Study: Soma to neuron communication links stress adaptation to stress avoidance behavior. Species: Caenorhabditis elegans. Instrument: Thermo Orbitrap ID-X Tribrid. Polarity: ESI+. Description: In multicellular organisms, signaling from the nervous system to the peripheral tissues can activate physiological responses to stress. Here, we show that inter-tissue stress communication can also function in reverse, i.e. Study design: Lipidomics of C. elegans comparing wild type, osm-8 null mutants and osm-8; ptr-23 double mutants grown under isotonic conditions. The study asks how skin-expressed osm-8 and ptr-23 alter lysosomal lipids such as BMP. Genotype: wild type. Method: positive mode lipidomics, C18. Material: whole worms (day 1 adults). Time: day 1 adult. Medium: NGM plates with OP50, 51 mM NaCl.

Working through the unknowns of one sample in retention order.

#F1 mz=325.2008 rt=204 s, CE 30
'62.0601','43'  '95.0862','51' [C7H11+]  '121.1019','57' [C9H13+]  '123.0805','100' [C8H11O+]  '210.9978','47'
What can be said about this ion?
The ion is C18H29O5+. This scan alone may not settle the call. The spectrum may be mixed.

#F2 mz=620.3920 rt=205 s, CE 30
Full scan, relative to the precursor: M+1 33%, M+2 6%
'184.0734','100' [C5H15NO4P+]  '620.3917','5' [C31H59NO9P+ (precursor)]
Best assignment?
Tentative composition C31H59NO9P+.

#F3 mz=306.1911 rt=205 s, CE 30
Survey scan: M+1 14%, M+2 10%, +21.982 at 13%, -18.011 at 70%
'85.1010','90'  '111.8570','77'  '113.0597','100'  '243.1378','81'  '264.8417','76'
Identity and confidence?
Tentative composition C14H28NO6+. Some main peaks are unassigned, so the spectrum may be mixed.

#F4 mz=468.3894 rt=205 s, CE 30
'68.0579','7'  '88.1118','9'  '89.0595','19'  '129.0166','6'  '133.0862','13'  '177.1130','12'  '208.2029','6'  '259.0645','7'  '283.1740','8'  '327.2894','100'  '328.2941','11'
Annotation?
Tentative composition C24H54NO7+. This scan alone may not settle the call. Some main peaks are unassigned, so the spectrum may be mixed. The spectrum may be mixed.

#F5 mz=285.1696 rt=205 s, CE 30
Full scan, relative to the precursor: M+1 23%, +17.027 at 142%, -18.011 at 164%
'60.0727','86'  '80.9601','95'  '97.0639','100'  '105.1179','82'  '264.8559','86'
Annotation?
Tentative composition C15H25O5+. This scan alone may not settle the call. Some main peaks are unassigned, so the spectrum may be mixed.

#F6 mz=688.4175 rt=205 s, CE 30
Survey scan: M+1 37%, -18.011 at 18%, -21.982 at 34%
'86.0963','5' [C5H12N+]  '184.0523','5'  '184.0732','100' [C5H15NO4P+]  '688.4260','6'
Annotation?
Ion C35H63NO10P+, likely [M+H]+ of C35H62NO10P; structure open.

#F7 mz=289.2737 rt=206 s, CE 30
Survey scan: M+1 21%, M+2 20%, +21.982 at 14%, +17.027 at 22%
'57.0699','82' [C4H9+]  '71.0858','100' [C5H11+]  '85.1012','51' [C6H13+]  '89.0595','58'  '169.0866','97'
What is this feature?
Ion C17H37O3+, likely [M+H]+ of C17H36O3; structure open.
Candidates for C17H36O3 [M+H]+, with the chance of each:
- 36% 2-(2-tridecoxyethoxy)ethanol, CCCCCCCCCCCCCOCCOCCO
- 64% not listed

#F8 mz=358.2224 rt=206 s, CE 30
'83.0859','38' [C6H11+]  '95.0855','88' [C7H11+]  '97.1017','49' [C7H13+]  '107.0858','41' [C8H11+]  '109.1011','72' [C8H13+]  '121.1012','55' [C9H13+]  '123.1160','48' [C9H15+]  '135.1170','100' [C10H15+]  '136.1191','40'  '137.0970','38'  '149.1331','36' [C11H17+]  '248.2455','45'
What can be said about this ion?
Tentative composition C18H32NO6+. The spectrum may be mixed.

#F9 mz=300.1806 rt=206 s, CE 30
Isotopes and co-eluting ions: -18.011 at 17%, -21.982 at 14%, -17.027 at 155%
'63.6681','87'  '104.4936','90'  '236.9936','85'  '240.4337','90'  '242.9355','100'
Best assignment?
Tentative composition C15H26NO5+. This scan alone may not settle the call. Some main peaks are unassigned, so the spectrum may be mixed.

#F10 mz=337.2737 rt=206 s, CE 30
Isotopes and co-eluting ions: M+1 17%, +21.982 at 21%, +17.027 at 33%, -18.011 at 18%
'52.7400','70'  '70.1420','81'  '79.6848','73'  '109.1016','73' [C8H13+]  '111.1168','100' [C8H15+]  '165.0899','78' [C10H13O2+ (loss of C11H24O)]
What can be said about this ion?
The ion is C21H37O3+. Possibly formed in the source.

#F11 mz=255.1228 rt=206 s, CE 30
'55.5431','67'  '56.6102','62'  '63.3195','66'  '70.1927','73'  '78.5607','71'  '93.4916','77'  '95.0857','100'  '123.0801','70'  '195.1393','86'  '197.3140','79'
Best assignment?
Tentative composition C13H19O5+. This scan alone may not settle the call. Some main peaks are unassigned, so the spectrum may be mixed. The spectrum may be mixed.

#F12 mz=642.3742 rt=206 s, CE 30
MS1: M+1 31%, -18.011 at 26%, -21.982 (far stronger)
'86.0962','15' [C5H12N+]  '146.9821','20' [C2H5NaO4P+]  '174.0257','9'  '184.0738','45'  '284.9995','9'  '312.1333','8' [C13H24NNaO4P+]  '459.3074','100'  '501.3539','12' [C29H50NaO5+ (loss of C2H8NO4P)]  '583.3015','51'  '642.3725','13' [C31H58NNaO9P+ (precursor)]
What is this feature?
Tentative composition C31H58NNaO9P+. Likely class: Glycerophospholipids.

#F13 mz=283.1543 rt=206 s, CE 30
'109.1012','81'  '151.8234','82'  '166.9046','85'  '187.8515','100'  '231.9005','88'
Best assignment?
Tentative composition C15H23O5+. This scan alone may not settle the call. Some main peaks are unassigned, so the spectrum may be mixed. The spectrum may be mixed.

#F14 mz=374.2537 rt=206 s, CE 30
'88.1122','100' [C5H14N+]  '109.0652','41' [C7H9O+]  '113.0598','53' [C6H9O2+]  '134.4435','45'  '170.6404','42'  '267.3388','43'
What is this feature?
Tentative composition C19H36NO6+. The spectrum may be mixed.

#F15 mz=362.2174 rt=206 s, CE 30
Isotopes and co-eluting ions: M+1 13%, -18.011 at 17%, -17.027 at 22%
'50.0312','34'  '57.0337','48' [C3H5O+]  '71.0494','45' [C4H7O+]  '96.9889','34'  '97.0648','96' [C6H9O+]  '99.0440','100' [C5H7O2+]  '101.0597','55' [C5H9O2+]  '111.0807','41' [C7H11O+]  '123.0807','44' [C8H11O+]  '176.1563','34' [C13H20+•]
Which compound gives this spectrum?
Ion C17H32NO7+, likely [M+NH4]+ of C17H28O7; structure open. This scan alone may not settle the call.

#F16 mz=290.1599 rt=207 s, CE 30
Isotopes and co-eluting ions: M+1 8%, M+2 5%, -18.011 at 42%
'74.9061','21'  '101.0596','39' [C5H9O2+ (loss of C8H15NO4)]  '127.0757','32' [C7H11O2+ (loss of C6H13NO4)]  '169.0860','100' [C9H13O3+ (loss of C4H11NO3)]  '185.1179','22' [C10H17O3+ (loss of C3H7NO3)]  '227.1283','34' [C12H19O4+ (loss of CH5NO2)]
Which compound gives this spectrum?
Ion C13H24NO6+, likely [M+NH4]+ of C13H20O6; structure open.

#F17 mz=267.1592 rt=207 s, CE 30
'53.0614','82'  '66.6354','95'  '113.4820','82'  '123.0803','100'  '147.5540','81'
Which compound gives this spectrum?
The ion is C15H23O4+. This scan alone may not settle the call. Some main peaks are unassigned, so the spectrum may be mixed. The spectrum may be mixed.

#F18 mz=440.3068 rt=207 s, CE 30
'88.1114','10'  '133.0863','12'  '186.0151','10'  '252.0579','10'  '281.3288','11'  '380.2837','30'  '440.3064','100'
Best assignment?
The ion is C23H44NaO6+. What was isolated is the M+1 isotope of that ion. The spectrum may be mixed.

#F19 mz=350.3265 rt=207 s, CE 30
'57.0698','60' [C4H9+]  '59.9738','30'  '71.0854','68' [C5H11+]  '77.8780','33'  '85.1009','61' [C6H13+]  '89.0596','91'  '109.1029','30'  '151.0970','100' [C6H15O4+ (loss of C13H29N)]  '151.9653','30'  '204.7890','30'  '258.7617','41'  '333.3016','38'
Annotation?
Tentatively 2-[2-(2-tridecoxyethoxy)ethoxy]ethanol, CCCCCCCCCCCCCOCCOCCOCCO or a related isomer (C19H40O4, [M+NH4]+). Likely class: Organooxygen compounds. The spectrum may be mixed.
Candidates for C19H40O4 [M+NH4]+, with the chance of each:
- 61% 2-[2-(2-tridecoxyethoxy)ethoxy]ethanol, CCCCCCCCCCCCCOCCOCCOCCO
- 4% 2-[2-(2-tridecan-2-yloxyethoxy)ethoxy]ethanol, CCCCCCCCCCCC(C)OCCOCCOCCO
- 35% not listed
